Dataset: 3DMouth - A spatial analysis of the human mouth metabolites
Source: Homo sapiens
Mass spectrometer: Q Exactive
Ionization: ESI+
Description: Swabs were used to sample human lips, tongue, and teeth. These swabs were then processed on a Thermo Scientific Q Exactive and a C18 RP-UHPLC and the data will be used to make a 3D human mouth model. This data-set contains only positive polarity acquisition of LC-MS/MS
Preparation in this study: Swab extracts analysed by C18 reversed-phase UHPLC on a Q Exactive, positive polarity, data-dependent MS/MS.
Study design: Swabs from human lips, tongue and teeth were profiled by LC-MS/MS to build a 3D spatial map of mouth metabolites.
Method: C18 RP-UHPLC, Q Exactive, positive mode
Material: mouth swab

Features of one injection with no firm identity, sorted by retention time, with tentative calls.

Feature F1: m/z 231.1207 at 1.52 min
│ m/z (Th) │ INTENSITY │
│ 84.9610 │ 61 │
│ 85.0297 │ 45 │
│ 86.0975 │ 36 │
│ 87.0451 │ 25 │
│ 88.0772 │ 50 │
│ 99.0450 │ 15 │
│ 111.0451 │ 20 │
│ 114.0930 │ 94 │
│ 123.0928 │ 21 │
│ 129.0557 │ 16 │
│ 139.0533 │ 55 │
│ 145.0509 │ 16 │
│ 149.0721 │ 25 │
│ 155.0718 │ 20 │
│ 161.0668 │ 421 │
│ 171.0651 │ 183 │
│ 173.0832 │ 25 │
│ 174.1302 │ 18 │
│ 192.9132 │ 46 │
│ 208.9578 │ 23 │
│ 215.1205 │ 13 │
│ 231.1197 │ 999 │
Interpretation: Best ion formula, uncertain: C9H20NaO5+. This scan alone may not settle the call.

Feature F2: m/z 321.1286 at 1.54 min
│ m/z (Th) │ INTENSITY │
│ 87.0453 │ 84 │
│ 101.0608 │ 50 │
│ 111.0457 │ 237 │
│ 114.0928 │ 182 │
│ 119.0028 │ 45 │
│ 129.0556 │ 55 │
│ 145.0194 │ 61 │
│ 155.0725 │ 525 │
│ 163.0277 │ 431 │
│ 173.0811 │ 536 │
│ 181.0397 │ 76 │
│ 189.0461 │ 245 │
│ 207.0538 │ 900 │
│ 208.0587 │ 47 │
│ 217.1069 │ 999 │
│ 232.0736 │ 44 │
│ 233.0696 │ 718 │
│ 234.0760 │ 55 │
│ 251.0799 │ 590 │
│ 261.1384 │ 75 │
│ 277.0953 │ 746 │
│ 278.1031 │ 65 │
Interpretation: Low-mass fragments fit 129.0556 C6H9O3+, 101.0608 C5H9O2+. No confident formula. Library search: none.

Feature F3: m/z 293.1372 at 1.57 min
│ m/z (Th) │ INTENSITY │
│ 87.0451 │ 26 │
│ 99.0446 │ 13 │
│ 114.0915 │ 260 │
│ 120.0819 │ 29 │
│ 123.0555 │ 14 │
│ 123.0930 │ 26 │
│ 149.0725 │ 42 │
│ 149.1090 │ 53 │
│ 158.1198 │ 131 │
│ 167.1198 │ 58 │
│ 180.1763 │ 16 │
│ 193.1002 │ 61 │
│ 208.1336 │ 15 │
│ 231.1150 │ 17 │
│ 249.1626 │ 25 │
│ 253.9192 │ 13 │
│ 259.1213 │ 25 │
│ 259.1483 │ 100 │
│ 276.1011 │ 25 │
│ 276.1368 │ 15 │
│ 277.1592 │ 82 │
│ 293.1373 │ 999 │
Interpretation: Best ion formula, uncertain: C15H18N4NaO+. Another ion of the same compound would help confirm this.

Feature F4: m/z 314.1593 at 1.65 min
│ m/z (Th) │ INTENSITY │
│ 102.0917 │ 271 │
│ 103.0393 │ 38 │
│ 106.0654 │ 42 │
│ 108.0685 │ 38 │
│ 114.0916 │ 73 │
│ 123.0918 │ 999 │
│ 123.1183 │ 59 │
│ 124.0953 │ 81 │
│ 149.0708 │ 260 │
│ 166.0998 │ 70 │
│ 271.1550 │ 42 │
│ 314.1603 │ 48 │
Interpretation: Best ion formula, uncertain: C15H24NO6+. This spectrum alone may not be enough to confirm it. Much of the strong signal is not assigned to this ion.

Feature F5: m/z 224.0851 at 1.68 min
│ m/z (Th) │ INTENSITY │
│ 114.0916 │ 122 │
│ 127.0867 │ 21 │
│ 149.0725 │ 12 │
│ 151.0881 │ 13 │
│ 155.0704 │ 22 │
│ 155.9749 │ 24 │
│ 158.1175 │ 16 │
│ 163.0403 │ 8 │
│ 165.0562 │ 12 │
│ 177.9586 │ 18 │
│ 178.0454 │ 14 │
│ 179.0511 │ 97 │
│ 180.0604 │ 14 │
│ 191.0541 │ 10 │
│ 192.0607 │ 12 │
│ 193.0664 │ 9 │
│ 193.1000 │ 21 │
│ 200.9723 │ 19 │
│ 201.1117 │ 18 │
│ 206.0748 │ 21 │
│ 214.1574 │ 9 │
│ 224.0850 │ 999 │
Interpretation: Losses from the precursor: H2O to 206.0748. Formula candidates: C10H14N3OS+ 0.48; C12H15ClNO+ 0.11. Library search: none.

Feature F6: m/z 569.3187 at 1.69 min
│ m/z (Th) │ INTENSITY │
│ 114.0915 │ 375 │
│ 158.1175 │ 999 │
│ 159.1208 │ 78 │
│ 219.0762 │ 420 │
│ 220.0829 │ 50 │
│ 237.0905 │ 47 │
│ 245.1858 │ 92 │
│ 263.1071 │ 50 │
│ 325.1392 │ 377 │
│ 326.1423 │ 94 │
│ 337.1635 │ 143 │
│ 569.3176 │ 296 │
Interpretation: Best ion formula, uncertain: C27H45N4O9+.
Peak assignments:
- 114.0915: C6H12NO+
- 158.1175: C8H16NO2+
- 219.0762: C11H11N2O3+
- 220.0829: C8H14NO6+
- 237.0905: C16H13O2+
- 245.1858: C12H25N2O3+
- 263.1071: C18H15O2+
- 325.1392: C15H21N2O6+
- 569.3176: C27H45N4O9+ (precursor)

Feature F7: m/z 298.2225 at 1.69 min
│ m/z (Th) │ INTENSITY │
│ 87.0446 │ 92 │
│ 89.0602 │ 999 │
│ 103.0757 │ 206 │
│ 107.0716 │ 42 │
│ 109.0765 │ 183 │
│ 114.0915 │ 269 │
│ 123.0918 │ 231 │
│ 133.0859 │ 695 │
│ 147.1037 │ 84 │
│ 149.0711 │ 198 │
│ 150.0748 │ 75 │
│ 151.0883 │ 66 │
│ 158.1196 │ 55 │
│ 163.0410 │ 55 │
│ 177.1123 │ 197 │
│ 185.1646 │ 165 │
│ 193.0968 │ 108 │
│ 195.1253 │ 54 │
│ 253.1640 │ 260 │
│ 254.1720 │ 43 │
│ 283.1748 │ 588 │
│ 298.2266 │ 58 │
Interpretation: Best ion formula, uncertain: C13H32NO6+.
Peak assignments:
- 87.0446: C4H7O2+
- 89.0602: C4H9O2+
- 103.0757: C5H11O2+
- 133.0859: C6H13O3+
- 253.1640: C11H25O6+ (loss of C2H7N)
- 298.2266: C13H32NO6+ (precursor)

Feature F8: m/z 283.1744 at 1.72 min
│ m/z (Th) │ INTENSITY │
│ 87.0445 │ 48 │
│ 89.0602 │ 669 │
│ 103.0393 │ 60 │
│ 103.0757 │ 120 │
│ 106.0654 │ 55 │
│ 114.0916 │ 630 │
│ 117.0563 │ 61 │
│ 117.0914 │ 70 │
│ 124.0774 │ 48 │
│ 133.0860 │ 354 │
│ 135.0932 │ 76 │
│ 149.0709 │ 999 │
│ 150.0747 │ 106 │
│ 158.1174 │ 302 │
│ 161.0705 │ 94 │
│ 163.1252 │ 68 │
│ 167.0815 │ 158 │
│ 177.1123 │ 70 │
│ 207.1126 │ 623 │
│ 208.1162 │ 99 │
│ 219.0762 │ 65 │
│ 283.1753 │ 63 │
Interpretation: Ion formula C12H27O7+; adduct and structure open. This scan alone may not settle the call. Much of the strong signal is not assigned to this ion.
